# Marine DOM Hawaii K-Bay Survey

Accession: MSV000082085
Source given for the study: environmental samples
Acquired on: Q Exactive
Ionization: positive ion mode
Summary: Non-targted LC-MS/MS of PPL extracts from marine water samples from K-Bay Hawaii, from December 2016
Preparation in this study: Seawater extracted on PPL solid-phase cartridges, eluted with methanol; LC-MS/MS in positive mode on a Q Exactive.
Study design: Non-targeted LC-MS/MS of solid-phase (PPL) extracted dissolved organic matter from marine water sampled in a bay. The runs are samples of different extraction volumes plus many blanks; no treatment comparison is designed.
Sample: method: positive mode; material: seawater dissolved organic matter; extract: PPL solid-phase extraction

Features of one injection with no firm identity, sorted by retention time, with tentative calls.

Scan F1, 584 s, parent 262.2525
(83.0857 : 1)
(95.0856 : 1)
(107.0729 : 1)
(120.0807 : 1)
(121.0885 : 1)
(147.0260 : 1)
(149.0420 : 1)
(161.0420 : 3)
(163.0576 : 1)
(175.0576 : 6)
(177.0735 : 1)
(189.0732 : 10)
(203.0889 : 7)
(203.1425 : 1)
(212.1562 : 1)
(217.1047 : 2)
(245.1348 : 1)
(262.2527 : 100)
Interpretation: Fragments with one fitting formula: 120.0807 C8H10N+, 95.0856 C7H11+, 83.0857 C6H11+. Formula: undetermined. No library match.

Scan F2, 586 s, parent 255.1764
(77.0059 : 3) C2H5OS+
(81.0701 : 5) C6H9+
(83.0856 : 4) C6H11+
(93.0700 : 3) C7H9+
(95.0856 : 10) C7H11+
(97.1013 : 3) C7H13+
(107.0856 : 5) C8H11+
(109.1012 : 12) C8H13+
(121.1012 : 6) C9H13+
(123.1168 : 6) C9H15+
(135.1168 : 7) C10H15+
(139.0752 : 3)
(149.1326 : 7) C11H17+
(163.1489 : 2) C12H19+ loss of C3H8OS
(195.1378 : 2)
(205.1953 : 7) C15H25+ loss of H2OS
(237.1849 : 3)
(255.1773 : 100) C15H27OS+ precursor
Interpretation: Ion formula probably C15H27OS+.

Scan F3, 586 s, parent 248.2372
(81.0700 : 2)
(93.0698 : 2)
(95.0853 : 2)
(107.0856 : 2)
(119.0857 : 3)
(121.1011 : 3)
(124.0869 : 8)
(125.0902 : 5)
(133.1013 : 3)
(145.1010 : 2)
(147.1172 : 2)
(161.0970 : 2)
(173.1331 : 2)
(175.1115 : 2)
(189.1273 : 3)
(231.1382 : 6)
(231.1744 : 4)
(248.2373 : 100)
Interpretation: Ion formula probably C17H30N+.

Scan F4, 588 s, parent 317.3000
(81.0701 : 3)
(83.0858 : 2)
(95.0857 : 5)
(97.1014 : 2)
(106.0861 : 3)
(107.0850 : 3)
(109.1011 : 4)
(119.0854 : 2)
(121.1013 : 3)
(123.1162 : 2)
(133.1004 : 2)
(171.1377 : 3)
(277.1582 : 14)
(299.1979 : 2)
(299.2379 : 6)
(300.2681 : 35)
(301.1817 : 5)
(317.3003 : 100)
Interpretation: Fragments with one fitting formula: 109.1011 C8H13+, 107.0850 C8H11+, 106.0861 C4H12NO2+, 97.1014 C7H13+, 95.0857 C7H11+, 83.0858 C6H11+, 81.0701 C6H9+. Formula: undetermined. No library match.

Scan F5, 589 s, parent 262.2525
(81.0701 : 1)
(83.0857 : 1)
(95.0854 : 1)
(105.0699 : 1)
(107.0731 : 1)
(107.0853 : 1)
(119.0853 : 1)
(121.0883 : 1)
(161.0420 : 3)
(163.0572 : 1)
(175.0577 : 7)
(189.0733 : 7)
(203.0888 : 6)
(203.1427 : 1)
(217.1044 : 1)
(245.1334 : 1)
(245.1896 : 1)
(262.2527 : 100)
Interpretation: Fragments with one fitting formula: 119.0853 C9H11+, 107.0853 C8H11+, 105.0699 C8H9+, 95.0854 C7H11+, 83.0857 C6H11+, 81.0701 C6H9+. Formula: undetermined. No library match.

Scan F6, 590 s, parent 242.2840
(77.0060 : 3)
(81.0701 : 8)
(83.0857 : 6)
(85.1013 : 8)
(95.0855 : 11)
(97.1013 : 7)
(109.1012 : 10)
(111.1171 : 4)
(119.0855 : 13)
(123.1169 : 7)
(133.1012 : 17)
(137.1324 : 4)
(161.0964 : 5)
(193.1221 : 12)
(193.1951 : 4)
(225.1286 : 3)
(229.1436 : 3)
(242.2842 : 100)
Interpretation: Composition C16H36N+; not identified further.

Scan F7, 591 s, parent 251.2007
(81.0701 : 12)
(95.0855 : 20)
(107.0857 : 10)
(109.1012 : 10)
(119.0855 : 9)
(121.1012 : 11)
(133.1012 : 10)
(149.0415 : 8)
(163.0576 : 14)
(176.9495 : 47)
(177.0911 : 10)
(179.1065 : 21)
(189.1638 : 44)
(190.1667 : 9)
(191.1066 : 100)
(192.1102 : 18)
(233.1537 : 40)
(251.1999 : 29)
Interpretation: C16H27O2+; most likely C16H26O2 as [M+H]+. No structure assigned. Some main peaks are unassigned, so the spectrum may be mixed.

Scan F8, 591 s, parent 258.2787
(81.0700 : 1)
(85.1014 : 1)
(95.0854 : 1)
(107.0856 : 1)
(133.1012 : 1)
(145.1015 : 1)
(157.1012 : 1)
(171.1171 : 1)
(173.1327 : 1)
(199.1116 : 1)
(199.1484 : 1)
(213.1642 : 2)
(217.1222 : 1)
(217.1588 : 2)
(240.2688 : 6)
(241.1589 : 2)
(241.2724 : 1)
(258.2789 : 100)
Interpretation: C16H36NO+; most likely C16H35NO as [M+H]+. No structure assigned.

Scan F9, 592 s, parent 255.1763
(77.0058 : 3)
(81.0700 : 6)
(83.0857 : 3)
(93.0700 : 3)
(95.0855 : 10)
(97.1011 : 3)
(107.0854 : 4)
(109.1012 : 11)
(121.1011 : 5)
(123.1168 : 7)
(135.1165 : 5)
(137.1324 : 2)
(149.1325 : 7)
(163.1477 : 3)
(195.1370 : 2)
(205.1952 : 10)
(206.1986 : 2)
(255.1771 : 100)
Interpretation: C15H25O3+; most likely C15H24O3 as [M+H]+. No structure assigned. What was isolated is the M+2 isotope of that ion.

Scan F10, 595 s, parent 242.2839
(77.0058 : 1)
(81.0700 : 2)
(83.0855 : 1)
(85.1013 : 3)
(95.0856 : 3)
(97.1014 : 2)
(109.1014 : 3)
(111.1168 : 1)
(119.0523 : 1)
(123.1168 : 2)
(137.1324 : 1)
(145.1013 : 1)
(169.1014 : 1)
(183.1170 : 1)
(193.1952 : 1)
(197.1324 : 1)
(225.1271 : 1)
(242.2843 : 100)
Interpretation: Composition C16H36N+; not identified further.

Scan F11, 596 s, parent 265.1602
(81.0701 : 4) C6H9+
(95.0855 : 4) C7H11+
(109.1015 : 3) C8H13+
(121.1012 : 3) C9H13+
(149.0420 : 19) C9H9S+
(159.1168 : 4) C12H15+
(163.0576 : 32) C10H11S+
(164.0614 : 4)
(177.0734 : 21) C11H13S+ loss of C5H12O
(178.0767 : 3)
(191.0885 : 17) C12H15S+ loss of C4H10O
(191.1063 : 7)
(192.0918 : 3)
(205.1046 : 18) C13H17S+ loss of C3H8O
(206.1079 : 4)
(224.2012 : 6)
(248.1557 : 3)
(265.1613 : 100) C16H25OS+ precursor
Interpretation: Ion formula probably C16H25OS+.

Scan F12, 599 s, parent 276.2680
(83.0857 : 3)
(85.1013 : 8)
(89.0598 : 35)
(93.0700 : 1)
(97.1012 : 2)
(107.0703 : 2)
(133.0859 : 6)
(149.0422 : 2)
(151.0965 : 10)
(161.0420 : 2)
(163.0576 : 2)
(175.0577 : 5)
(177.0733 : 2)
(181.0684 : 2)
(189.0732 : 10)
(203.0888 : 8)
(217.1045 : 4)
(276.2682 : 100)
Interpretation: Ion formula probably C19H34N+.

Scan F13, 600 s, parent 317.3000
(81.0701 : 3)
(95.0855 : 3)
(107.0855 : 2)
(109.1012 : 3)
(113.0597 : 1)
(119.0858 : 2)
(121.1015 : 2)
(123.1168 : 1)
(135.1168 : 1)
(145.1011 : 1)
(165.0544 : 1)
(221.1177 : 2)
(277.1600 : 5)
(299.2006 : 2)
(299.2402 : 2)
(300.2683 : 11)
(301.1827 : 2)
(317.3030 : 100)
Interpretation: Fragments with one fitting formula: 109.1012 C8H13+, 107.0855 C8H11+, 95.0855 C7H11+, 81.0701 C6H9+. Formula: undetermined. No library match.

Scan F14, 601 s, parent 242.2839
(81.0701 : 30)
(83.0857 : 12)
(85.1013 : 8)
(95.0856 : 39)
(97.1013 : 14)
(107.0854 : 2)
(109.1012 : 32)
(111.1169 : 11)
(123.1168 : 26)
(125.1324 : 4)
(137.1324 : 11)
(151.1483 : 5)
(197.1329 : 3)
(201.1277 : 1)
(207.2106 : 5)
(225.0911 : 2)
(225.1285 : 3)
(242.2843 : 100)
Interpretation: Composition C16H36N+; not identified further.

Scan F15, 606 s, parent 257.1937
(77.0059 : 5) C2H5OS+
(81.0701 : 14) C6H9+
(83.0857 : 11) C6H11+
(91.0214 : 4) C3H7OS+
(95.0856 : 20) C7H11+
(97.1012 : 10) C7H13+
(105.0366 : 3) C4H9OS+
(109.1013 : 14) C8H13+
(111.1168 : 9) C8H15+
(119.0524 : 4) C5H11OS+
(123.1169 : 10) C9H15+
(125.1324 : 3) C9H17+
(133.0682 : 4) C6H13OS+
(137.1325 : 7) C10H17+
(151.1483 : 4) C11H19+
(197.1326 : 3)
(239.1430 : 3)
(257.1931 : 100) C15H29OS+ precursor
Interpretation: C15H29OS+; most likely C15H28OS as [M+H]+. No structure assigned.
